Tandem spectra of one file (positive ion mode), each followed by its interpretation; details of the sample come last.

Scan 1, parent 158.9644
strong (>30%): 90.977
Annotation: Reads as inorganic or metal-containing ion. This scan alone may not settle the call. Elutes at 15.4 min.

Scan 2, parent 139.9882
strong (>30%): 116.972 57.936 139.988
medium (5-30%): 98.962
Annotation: Reads as inorganic or metal-containing ion. Elutes at 15.5 min.

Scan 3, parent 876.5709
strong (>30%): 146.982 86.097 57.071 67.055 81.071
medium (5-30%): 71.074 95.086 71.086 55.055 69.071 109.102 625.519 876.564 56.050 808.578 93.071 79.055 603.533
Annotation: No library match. No confident formula. Fragments with one fitting formula: 109.102 C8H13+, 95.086 C7H11+, 93.071 C7H9+, 86.097 C5H12N+, 81.071 C6H9+, 79.055 C6H7+, 71.086 C5H11+, 69.071 C5H9+, 67.055 C5H7+, 57.071 C4H9+, 56.050 C3H6N+, 55.055 C4H7+. Elutes at 15.5 min.

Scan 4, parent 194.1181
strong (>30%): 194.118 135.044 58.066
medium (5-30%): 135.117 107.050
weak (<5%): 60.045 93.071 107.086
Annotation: [M]+ of C11H16NO2; best candidate, uncertain: (4-carboxyphenyl)methyl-trimethylazanium, C[N+](C)(C)Cc1ccc(C(=O)O)cc1. Elutes at 15.4 min.
Ranked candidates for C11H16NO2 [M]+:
  (4-carboxyphenyl)methyl-trimethylazanium, C[N+](C)(C)Cc1ccc(C(=O)O)cc1, p=0.56
  (3-carboxyphenyl)methyl-trimethylazanium, C[N+](C)(C)Cc1cccc(C(=O)O)c1, p=0.06
  none of these, p=0.38
Peak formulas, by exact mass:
  58.066: C3H8N+ (C8H8O2 lost)
  60.045: C2H6NO+ (C9H10O lost)
  93.071: C7H9+ (C4H7NO2 lost)
  107.050: C7H7O+ (C4H9NO lost)
  107.086: C8H11+ (C3H5NO2 lost)
  135.044: C8H7O2+ (C3H9N lost)
  135.117: C10H15+ (CHNO2 lost)
  194.118: C11H16NO2+ precursor

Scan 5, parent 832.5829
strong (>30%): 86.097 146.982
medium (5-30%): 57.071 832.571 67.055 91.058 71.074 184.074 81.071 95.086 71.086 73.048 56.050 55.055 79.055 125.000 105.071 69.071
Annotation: C46H84NNaO8P+; most likely C46H84NO8P as [M+Na]+. No structure assigned. Likely class: Glycerophospholipids. Elutes at 15.2 min.
Peak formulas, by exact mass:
  55.055: C4H7+
  56.050: C3H6N+
  57.071: C4H9+
  67.055: C5H7+
  69.071: C5H9+
  71.086: C5H11+
  79.055: C6H7+
  81.071: C6H9+
  86.097: C5H12N+
  95.086: C7H11+
  105.071: C8H9+
  146.982: C2H5NaO4P+

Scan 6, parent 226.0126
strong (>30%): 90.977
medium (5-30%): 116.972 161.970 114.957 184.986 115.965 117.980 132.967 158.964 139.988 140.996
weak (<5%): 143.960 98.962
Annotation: Reads as inorganic or metal-containing ion. Elutes at 15.5 min.

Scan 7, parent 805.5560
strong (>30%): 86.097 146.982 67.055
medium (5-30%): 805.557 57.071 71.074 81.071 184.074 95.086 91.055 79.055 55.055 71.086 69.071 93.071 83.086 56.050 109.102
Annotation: Likely the lipid PC 36:4 (C44H80NO8P, [M+Na]+). The selected precursor is its M+1 isotope peak. Elutes at 15.5 min.

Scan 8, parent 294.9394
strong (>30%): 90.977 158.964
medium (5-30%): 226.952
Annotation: Reads as inorganic or metal-containing ion. Elutes at 15.5 min.

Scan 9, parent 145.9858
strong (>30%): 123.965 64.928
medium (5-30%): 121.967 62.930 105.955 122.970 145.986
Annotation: Reads as inorganic or metal-containing ion. Elutes at 15.4 min.

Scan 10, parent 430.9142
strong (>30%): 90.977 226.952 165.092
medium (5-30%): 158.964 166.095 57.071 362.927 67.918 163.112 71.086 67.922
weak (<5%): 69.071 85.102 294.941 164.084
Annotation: Reads as inorganic or metal-containing ion. Elutes at 15.4 min.

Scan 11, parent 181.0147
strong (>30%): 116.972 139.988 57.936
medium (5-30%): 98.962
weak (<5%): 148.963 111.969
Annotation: Reads as inorganic or metal-containing ion. Elutes at 15.2 min.

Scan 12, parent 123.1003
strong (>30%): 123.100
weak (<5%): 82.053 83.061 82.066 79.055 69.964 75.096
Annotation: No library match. No confident formula. Neutral losses: CH4S to 75.096. Elutes at 15.2 min.

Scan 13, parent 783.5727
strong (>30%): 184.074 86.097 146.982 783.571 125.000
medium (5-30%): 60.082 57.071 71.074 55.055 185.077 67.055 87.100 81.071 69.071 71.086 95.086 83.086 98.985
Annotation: Tentative composition C42H82NNaO8P+. The selected precursor is its M+1 isotope peak. Elutes at 15.5 min.

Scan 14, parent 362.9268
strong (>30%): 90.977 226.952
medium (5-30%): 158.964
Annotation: Probably not a sample metabolite as such: salt cluster ion, C2H9O10SNa6+. Elutes at 15.4 min.

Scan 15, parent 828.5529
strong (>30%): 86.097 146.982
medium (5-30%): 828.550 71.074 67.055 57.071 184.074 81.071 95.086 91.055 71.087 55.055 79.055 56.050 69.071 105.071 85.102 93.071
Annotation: Likely the lipid PC 38:6 (C46H80NO8P, [M+Na]+). Elutes at 15.5 min.
Peak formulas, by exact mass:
  55.055: C4H7+
  56.050: C3H6N+
  57.071: C4H9+
  67.055: C5H7+
  69.071: C5H9+
  71.087: C5H11+
  79.055: C6H7+
  81.071: C6H9+
  85.102: C6H13+
  86.097: C5H12N+
  91.055: C7H7+
  93.071: C7H9+
  95.086: C7H11+
  105.071: C8H9+
  146.982: C2H5NaO4P+
  828.550: C46H80NNaO8P+ precursor

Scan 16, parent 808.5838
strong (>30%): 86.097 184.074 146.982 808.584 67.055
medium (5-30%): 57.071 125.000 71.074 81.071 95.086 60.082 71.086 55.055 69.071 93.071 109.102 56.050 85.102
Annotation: Tentative composition C44H84NNaO8P+. Likely class: Glycerophospholipids. Elutes at 15.5 min.
Peak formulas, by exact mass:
  55.055: C4H7+
  56.050: C3H6N+
  57.071: C4H9+
  60.082: C3H10N+
  67.055: C5H7+
  69.071: C5H9+
  71.086: C5H11+
  81.071: C6H9+
  85.102: C6H13+
  86.097: C5H12N+
  93.071: C7H9+
  95.086: C7H11+
  109.102: C8H13+
  146.982: C2H5NaO4P+
  808.584: C44H84NNaO8P+ precursor

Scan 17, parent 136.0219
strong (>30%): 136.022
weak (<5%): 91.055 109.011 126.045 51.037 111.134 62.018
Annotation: Tentative composition C7H6NS+. Elutes at 15.5 min.

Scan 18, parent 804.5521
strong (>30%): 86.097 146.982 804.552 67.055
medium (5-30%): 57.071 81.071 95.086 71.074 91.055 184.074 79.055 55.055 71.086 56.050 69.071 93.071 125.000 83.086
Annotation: C44H80NNaO8P+; most likely C44H80NO8P as [M+Na]+. No structure assigned. Likely class: Glycerophospholipids. Elutes at 15.5 min.
Peak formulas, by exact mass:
  55.055: C4H7+
  56.050: C3H6N+
  57.071: C4H9+
  67.055: C5H7+
  69.071: C5H9+
  71.086: C5H11+
  79.055: C6H7+
  81.071: C6H9+
  83.086: C6H11+
  86.097: C5H12N+
  91.055: C7H7+
  93.071: C7H9+
  95.086: C7H11+
  146.982: C2H5NaO4P+
  804.552: C44H80NNaO8P+ precursor

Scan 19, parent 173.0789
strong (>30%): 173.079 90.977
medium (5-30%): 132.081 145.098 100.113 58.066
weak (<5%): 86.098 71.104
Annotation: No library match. No confident formula. Elutes at 15.4 min.

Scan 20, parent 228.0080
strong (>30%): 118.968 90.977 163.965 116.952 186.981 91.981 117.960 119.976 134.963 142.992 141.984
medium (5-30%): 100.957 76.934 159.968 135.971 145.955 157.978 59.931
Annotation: Reads as inorganic or metal-containing ion. Elutes at 15.5 min.

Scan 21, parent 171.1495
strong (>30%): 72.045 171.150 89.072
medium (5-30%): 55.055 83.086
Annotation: C9H19N2O+; most likely C9H18N2O as [M+H]+. No structure assigned. Elutes at 15.3 min.
Ranked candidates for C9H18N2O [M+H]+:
  3-Cyclohexyl-1,1-dimethylurea, CN(C)C(=O)NC1CCCCC1, p=0.28
  none of these, p=0.72
Peak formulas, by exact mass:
  55.055: C4H7+ (C5H12N2O lost)
  72.045: C3H6NO+ (C6H13N lost)
  83.086: C6H11+ (C3H8N2O lost)
  89.072: C3H9N2O+ (C6H10 lost)
  171.150: C9H19N2O+ precursor

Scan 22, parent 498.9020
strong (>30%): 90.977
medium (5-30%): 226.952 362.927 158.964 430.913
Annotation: Reads as inorganic or metal-containing ion. Elutes at 15.4 min.

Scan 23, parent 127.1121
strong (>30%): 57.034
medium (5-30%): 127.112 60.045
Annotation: C8H15O+; most likely C8H14O as [M+H]+. No structure assigned. This scan alone may not settle the call. Elutes at 15.3 min.
Peak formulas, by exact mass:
  57.034: C3H5O+ (C5H10 lost)
  127.112: C8H15O+ precursor

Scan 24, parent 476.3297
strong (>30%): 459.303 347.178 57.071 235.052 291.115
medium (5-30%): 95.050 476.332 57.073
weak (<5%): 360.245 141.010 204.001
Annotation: [M+NH4]+ of C28H43O3P; best candidate, uncertain: bis(2,4-ditert-butylphenyl) hydrogen phosphite, CC(C)(C)c1ccc(OP(O)Oc2ccc(C(C)(C)C)cc2C(C)(C)C)c(C(C)(C)C)c1. Likely class: Benzene and substituted derivatives. Elutes at 15.4 min.
Ranked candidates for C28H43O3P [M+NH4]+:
  bis(2,4-ditert-butylphenyl) hydrogen phosphite, CC(C)(C)c1ccc(OP(O)Oc2ccc(C(C)(C)C)cc2C(C)(C)C)c(C(C)(C)C)c1, p=0.51
  none of these, p=0.49
Peak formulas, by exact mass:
  57.071: C4H9+
  235.052: C12H12O3P+
  291.115: C16H20O3P+ (C12H27N lost)
  347.178: C20H28O3P+ (C8H19N lost)
  459.303: C28H44O3P+ (NH3 lost)
  476.332: C28H47NO3P+ precursor

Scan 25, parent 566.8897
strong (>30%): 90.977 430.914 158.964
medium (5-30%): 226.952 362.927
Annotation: Reads as inorganic or metal-containing ion. Elutes at 15.4 min.

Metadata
Organism: Mus musculus domesticus
Instrument: Q Exactive
Material: serum
Dataset: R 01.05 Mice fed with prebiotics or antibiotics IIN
Tags: Mice serum, antibiotics, prebiotics
